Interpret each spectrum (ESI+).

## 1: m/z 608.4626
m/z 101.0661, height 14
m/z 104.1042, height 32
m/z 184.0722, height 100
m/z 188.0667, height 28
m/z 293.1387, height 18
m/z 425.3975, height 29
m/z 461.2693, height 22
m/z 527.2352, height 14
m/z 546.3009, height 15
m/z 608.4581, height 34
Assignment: Ion C32H67NO7P+, likely [M+H]+ of C32H66NO7P; structure open. Observed at 492 s.

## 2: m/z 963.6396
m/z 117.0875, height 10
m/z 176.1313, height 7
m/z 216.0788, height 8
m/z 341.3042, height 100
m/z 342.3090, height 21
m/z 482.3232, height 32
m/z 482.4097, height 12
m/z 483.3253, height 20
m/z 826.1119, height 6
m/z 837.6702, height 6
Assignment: Tentative composition C46H97N2O14P2+. A better scan would help confirm this. (p = 0.73). Observed at 433 s.

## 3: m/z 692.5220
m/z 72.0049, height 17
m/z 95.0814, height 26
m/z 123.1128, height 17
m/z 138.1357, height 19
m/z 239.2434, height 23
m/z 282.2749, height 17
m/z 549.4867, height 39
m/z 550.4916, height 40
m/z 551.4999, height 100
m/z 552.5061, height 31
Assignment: Neutral losses: C2H8NO4P to 551.4999. Ion formula C37H75NO8P+; adduct and structure open. Observed at 494 s.

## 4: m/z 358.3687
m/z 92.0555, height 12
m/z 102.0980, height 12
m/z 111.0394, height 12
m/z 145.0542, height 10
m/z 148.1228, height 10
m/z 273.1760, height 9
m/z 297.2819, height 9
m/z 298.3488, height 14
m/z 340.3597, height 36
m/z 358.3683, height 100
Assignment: Neutral losses: C2H4O2 to 298.3488. Tentative composition C22H48NO2+. Observed at 459 s.

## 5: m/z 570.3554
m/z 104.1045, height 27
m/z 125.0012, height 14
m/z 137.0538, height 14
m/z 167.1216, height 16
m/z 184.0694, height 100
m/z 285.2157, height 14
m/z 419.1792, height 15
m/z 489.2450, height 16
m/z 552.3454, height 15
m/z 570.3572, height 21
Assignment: Neutral losses: H2O to 552.3454. Ion formula C30H53NO7P+; adduct and structure open. Some main peaks are unassigned, so the spectrum may be mixed. Observed at 411 s.

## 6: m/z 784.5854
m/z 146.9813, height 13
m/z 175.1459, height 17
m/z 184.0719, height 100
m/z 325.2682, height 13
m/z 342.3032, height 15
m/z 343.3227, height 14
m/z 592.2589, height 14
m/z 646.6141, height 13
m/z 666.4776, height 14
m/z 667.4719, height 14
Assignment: Ion C44H83NO8P+, likely [M+H]+ of C44H82NO8P; structure open. Likely class: Glycerophospholipids. (p = 0.79). Observed at 433 s.

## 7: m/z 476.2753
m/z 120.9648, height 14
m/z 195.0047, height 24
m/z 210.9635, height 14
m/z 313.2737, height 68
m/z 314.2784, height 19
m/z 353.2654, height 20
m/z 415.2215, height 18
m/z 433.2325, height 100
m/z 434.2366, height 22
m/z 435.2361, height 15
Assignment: Probably LPE 16:0, C21H44NO7P, as [M+Na]+. (p = 0.82). Observed at 402 s.

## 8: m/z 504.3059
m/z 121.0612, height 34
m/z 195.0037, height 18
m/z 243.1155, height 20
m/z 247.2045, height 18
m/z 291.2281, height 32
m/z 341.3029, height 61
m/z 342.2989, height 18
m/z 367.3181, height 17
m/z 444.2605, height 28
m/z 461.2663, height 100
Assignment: Probably LPE 18:0, C23H48NO7P, as [M+Na]+. (p = 0.75). Observed at 447 s.

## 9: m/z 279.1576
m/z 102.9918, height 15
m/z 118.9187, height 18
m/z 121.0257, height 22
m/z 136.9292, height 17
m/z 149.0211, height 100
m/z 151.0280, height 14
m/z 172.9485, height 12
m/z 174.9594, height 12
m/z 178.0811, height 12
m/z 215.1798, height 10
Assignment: Ion C16H23O4+, likely [M+H]+ of C16H22O4; structure open. Some main peaks are unassigned, so the spectrum may be mixed. Observed at 439 s.

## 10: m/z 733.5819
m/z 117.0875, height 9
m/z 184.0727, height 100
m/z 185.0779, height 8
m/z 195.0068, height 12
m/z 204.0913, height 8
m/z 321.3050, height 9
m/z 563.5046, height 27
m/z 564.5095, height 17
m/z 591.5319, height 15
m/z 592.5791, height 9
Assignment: A weak lead: PC O-32:2, C40H78NO7P, [M+NH4]+. A better scan would help confirm this. (p = 0.68). Observed at 473 s.

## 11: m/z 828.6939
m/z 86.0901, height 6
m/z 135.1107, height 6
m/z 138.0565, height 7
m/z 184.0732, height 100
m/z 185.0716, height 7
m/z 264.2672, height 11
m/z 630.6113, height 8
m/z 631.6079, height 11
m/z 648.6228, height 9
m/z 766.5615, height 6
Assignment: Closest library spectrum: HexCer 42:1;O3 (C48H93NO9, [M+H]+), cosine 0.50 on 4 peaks; too weak to name it. Observed at 465 s.

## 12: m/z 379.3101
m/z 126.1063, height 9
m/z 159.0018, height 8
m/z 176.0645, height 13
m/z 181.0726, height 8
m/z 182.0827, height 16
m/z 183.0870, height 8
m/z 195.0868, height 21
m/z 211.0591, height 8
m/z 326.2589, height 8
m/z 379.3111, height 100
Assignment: Unknown. Observed at 477 s.

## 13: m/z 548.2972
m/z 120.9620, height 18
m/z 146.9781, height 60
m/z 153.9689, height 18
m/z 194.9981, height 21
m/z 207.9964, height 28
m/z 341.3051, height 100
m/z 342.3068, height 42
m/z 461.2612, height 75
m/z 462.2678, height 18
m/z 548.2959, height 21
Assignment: A weak lead: LPS 18:0, C24H48NO9P, [M+Na]+. (p = 0.50). Observed at 436 s.

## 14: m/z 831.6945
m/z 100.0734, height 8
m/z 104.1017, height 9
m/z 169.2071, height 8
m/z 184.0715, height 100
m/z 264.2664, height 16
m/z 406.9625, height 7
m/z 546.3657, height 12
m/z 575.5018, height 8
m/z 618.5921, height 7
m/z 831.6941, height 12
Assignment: Tentative composition C47H96N2O7P+. (p = 0.65). Observed at 438 s.

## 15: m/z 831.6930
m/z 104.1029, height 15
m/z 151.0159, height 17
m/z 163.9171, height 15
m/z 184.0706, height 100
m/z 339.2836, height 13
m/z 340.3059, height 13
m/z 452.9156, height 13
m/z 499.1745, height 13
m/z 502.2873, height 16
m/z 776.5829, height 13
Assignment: Tentative composition C47H96N2O7P+. Observed at 411 s.

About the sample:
Species named by the depositors: Homo sapiens
Acquired on: maXis
Preparation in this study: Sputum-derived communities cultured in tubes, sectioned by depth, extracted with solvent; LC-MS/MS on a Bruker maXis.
Study design: Cultured microbial communities from cystic fibrosis sputum were grown in tubes and sectioned along an oxygen gradient. Tubes were treated with antibiotics (tobramycin) or left untreated, and sections were profiled by LC-MS.
Run details: material: sputum culture section; treatment: untreated
Data set: 3D WinCF Tubes
